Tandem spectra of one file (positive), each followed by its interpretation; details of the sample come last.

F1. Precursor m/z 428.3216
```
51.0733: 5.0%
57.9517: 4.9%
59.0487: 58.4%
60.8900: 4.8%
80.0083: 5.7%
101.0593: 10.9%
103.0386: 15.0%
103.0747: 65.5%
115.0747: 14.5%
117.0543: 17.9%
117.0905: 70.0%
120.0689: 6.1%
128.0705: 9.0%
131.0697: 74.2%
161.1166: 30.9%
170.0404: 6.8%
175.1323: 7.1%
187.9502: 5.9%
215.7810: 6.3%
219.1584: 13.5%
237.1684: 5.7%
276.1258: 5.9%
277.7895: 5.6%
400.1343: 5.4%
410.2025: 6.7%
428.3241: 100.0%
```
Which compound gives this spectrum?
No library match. No confident formula. By mass alone: 161.1166 C8H17O3+, 131.0697 C6H11O3+, 128.0705 C6H10NO2+, 117.0905 C6H13O2+, 117.0543 C5H9O3+, 115.0747 C6H11O2+, 103.0747 C5H11O2+, 103.0386 C4H7O3+, 101.0593 C5H9O2+, 59.0487 C3H7O+. tR 5.9 min.

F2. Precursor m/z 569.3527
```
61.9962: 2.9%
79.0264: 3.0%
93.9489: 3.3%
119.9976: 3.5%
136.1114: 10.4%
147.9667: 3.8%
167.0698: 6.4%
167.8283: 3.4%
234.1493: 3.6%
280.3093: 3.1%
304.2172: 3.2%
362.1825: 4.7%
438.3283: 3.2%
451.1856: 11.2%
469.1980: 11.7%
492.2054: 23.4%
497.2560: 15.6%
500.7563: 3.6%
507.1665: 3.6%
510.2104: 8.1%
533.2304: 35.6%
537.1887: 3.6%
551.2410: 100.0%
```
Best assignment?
Best ion formula, uncertain: C27H53O12+. Another ion of the same compound would help confirm this. Much of the strong signal is not assigned to this ion. tR 5.9 min.

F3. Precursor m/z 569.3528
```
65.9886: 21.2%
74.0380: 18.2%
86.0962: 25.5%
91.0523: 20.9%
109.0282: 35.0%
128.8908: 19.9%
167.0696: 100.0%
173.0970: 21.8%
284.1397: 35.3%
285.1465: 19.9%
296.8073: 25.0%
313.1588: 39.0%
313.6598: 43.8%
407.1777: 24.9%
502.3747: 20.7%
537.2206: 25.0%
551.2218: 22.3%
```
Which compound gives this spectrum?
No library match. No confident formula. By mass alone: 109.0282 C6H5O2+, 86.0962 C5H12N+. Often a marker: 86.0962 (leucine or isoleucine immonium); isomers are possible. tR 6.3 min.

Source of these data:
Source given for the study: environmental samples
Acquired on: LTQ Orbitrap Elite
Preparation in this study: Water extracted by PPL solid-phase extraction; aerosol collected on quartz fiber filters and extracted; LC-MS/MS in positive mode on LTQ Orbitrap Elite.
Run details: site: Border Field; setting: surf zone; material: seawater or river water; latitude and longitude as deposited: 32.54 N, 117.13 W; method: LC-MS/MS positive mode, LTQ Orbitrap Elite; extract: PPL solid-phase extraction
Dataset: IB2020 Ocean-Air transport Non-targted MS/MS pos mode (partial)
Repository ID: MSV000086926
